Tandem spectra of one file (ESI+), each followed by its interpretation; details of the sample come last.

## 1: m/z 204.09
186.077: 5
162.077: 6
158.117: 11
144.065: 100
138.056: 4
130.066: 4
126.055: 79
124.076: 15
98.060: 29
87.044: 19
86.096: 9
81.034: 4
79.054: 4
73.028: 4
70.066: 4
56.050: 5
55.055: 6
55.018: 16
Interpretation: Fragments with one fitting formula: 98.060 C5H8NO+, 86.096 C5H12N+, 56.050 C3H6N+. It comes off at 4.4 min.

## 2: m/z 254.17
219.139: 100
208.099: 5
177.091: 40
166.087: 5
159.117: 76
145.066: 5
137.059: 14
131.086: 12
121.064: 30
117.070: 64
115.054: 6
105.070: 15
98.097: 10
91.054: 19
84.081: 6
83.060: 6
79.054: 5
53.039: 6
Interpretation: Fragments with one fitting formula: 105.070 C8H9+, 91.054 C7H7+, 53.039 C4H5+. Often a marker: 91.054 (benzyl or tropylium); isomers are possible. It comes off at 4.5 min.

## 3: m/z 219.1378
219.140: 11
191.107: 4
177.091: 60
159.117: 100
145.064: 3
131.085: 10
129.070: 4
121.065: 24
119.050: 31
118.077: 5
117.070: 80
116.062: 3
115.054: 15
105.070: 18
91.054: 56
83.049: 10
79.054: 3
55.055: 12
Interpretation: Fragments with one fitting formula: 121.065 C8H9O+, 117.070 C9H9+, 91.054 C7H7+. Often a marker: 91.054 (benzyl or tropylium); isomers are possible. It comes off at 3.8 min.

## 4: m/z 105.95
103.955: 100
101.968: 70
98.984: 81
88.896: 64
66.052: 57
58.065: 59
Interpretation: Likely inorganic or metal-containing ion. It comes off at 0.7 min.

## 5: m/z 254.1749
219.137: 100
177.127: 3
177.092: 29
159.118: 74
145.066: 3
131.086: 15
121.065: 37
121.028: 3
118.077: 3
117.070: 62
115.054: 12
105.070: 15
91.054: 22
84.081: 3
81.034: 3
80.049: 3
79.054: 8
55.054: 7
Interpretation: Fragments with one fitting formula: 121.065 C8H9O+, 105.070 C8H9+, 91.054 C7H7+. Often a marker: 91.054 (benzyl or tropylium); isomers are possible. It comes off at 4.2 min.

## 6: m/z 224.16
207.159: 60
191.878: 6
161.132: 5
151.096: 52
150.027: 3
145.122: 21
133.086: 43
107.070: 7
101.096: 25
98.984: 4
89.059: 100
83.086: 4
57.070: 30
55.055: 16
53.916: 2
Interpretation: Fragments with one fitting formula: 133.086 C6H13O3+, 89.059 C4H9O2+, 57.070 C4H9+. Often a marker: 133.086 (polyethylene glycol unit), 89.059 (polyethylene glycol unit); isomers are possible. It comes off at 3.7 min.

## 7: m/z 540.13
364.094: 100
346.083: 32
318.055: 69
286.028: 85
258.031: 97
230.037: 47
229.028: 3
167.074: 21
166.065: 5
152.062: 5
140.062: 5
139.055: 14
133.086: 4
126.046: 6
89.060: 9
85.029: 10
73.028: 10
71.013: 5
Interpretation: Fragments with one fitting formula: 89.060 C4H9O2+, 85.029 C4H5O2+, 73.028 C3H5O2+. It comes off at 3.8 min.

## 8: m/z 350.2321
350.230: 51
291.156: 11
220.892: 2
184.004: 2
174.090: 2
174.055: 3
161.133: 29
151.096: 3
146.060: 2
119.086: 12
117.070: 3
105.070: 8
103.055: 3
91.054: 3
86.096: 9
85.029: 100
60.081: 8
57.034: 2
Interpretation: Fragments with one fitting formula: 119.086 C9H11+, 86.096 C5H12N+, 85.029 C4H5O2+. Often a marker: 85.029 (the acylcarnitine marker); isomers are possible. It comes off at 4.8 min.

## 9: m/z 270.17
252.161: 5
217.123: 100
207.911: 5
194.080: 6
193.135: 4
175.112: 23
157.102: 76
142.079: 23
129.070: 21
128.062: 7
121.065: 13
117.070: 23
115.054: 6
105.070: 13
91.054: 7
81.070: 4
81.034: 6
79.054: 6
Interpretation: Fragments with one fitting formula: 121.065 C8H9O+, 105.070 C8H9+, 91.054 C7H7+. It comes off at 4.0 min.

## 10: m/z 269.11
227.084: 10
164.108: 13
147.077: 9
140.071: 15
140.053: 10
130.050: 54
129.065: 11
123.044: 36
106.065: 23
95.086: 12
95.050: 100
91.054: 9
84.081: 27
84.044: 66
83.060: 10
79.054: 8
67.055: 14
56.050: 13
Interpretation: Fragments with one fitting formula: 130.050 C5H8NO3+, 95.050 C6H7O+, 84.044 C4H6NO+. Often a marker: 84.044 (glutamate or glutamine fragment); isomers are possible. It comes off at 4.4 min.

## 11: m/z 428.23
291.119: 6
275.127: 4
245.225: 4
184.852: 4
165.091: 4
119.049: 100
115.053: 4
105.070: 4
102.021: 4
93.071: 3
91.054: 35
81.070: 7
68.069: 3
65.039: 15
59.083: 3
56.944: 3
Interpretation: Fragments with one fitting formula: 91.054 C7H7+, 81.070 C6H9+, 65.039 C5H5+. Often a marker: 91.054 (benzyl or tropylium); isomers are possible. It comes off at 3.7 min.

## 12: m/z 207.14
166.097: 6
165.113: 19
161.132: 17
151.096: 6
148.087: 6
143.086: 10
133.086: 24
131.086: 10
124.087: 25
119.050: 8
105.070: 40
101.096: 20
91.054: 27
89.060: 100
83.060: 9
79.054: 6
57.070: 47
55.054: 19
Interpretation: Fragments with one fitting formula: 105.070 C8H9+, 89.060 C4H9O2+, 57.070 C4H9+. Often a marker: 89.060 (polyethylene glycol unit); isomers are possible. It comes off at 3.8 min.

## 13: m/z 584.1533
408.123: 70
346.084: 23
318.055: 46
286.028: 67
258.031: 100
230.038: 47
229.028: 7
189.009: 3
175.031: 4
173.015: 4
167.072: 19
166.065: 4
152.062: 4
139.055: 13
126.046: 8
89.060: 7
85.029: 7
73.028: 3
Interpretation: Fragments with one fitting formula: 89.060 C4H9O2+, 85.029 C4H5O2+. It comes off at 3.7 min.

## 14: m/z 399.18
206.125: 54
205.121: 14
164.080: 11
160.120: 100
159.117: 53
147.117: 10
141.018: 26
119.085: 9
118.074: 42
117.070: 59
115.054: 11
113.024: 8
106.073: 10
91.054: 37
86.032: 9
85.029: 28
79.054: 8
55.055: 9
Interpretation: Fragments with one fitting formula: 117.070 C9H9+, 91.054 C7H7+, 85.029 C4H5O2+. Often a marker: 91.054 (benzyl or tropylium); isomers are possible. It comes off at 3.8 min.

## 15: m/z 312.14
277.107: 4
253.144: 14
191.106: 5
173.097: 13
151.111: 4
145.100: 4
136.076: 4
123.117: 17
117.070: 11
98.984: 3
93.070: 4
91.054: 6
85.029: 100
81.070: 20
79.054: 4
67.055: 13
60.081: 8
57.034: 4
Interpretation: Fragments with one fitting formula: 123.117 C9H15+, 85.029 C4H5O2+, 81.070 C6H9+. Often a marker: 85.029 (the acylcarnitine marker); isomers are possible. It comes off at 4.5 min.

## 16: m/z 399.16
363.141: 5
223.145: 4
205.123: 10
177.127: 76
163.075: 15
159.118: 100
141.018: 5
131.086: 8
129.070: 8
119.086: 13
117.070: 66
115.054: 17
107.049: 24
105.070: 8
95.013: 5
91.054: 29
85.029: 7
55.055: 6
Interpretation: Fragments with one fitting formula: 117.070 C9H9+, 107.049 C7H7O+, 91.054 C7H7+. Often a marker: 91.054 (benzyl or tropylium); isomers are possible. It comes off at 4.3 min.

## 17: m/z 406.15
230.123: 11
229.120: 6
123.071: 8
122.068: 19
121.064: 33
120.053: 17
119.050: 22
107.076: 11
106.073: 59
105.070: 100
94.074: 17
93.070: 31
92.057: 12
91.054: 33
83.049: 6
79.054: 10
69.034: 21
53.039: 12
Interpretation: Fragments with one fitting formula: 121.064 C8H9O+, 105.070 C8H9+, 91.054 C7H7+. Often a marker: 91.054 (benzyl or tropylium); isomers are possible. It comes off at 3.7 min.

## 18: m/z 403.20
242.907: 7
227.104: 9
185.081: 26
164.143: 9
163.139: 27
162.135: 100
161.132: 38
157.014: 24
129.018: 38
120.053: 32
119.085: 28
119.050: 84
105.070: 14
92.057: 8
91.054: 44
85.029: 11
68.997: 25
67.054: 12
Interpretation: Fragments with one fitting formula: 129.018 C5H5O4+, 119.085 C9H11+, 91.054 C7H7+. Often a marker: 91.054 (benzyl or tropylium); isomers are possible. It comes off at 3.8 min.

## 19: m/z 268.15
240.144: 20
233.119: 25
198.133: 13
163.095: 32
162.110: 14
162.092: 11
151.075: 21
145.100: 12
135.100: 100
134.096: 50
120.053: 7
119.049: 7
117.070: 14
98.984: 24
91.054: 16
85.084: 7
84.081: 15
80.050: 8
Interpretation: Fragments with one fitting formula: 84.081 C5H10N+, 80.050 C5H6N+. Often a marker: 84.081 (lysine or pipecolate immonium); isomers are possible. It comes off at 4.2 min.

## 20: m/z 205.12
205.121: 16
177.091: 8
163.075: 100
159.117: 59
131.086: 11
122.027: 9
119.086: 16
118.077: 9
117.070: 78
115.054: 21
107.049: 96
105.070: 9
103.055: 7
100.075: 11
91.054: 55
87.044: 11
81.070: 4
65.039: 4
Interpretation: Fragments with one fitting formula: 100.075 C5H10NO+, 87.044 C4H7O2+. It comes off at 5.0 min.

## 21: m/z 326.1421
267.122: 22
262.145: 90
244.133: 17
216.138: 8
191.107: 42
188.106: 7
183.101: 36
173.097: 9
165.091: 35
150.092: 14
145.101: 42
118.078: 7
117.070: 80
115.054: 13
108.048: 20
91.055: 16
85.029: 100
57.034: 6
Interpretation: Fragments with one fitting formula: 165.091 C10H13O2+, 145.101 C11H13+, 85.029 C4H5O2+. It comes off at 4.3 min.

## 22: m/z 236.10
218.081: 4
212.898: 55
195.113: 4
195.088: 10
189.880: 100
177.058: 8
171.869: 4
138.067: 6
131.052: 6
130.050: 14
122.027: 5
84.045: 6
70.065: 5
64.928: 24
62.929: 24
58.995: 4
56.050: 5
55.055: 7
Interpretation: Fragments with one fitting formula: 138.067 C6H8N3O+, 84.045 C4H6NO+, 55.055 C4H7+. It comes off at 4.4 min.

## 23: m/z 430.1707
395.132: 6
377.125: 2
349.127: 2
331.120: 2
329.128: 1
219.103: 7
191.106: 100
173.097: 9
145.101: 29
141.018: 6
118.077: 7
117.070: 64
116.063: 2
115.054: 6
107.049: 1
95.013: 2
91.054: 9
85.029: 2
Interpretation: Fragments with one fitting formula: 117.070 C9H9+, 115.054 C9H7+, 91.054 C7H7+. It comes off at 5.2 min.

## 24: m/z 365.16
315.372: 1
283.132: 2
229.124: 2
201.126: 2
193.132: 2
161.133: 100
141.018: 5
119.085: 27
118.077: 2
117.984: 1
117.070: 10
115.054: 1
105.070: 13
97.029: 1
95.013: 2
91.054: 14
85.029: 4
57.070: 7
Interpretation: Fragments with one fitting formula: 119.085 C9H11+, 105.070 C8H9+, 91.054 C7H7+. It comes off at 3.7 min.

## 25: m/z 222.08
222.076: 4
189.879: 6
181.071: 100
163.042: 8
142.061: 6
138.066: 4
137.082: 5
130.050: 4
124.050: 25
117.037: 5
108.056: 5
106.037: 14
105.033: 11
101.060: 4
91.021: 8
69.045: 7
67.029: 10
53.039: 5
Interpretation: Fragments with one fitting formula: 69.045 C3H5N2+, 67.029 C3H3N2+. It comes off at 5.3 min.

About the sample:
Source: Homo sapiens
Instrument: Q Exactive
Preparation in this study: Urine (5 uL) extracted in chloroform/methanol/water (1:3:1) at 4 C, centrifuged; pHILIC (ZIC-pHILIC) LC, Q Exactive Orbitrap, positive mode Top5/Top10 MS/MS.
Extract: chloroform/methanol/water (1:3:1)
Smoking: Smoker
Method: pHILIC, Q Exactive, positive mode MS/MS
Material: urine
Clinical group: resistant hypertension patients
Project: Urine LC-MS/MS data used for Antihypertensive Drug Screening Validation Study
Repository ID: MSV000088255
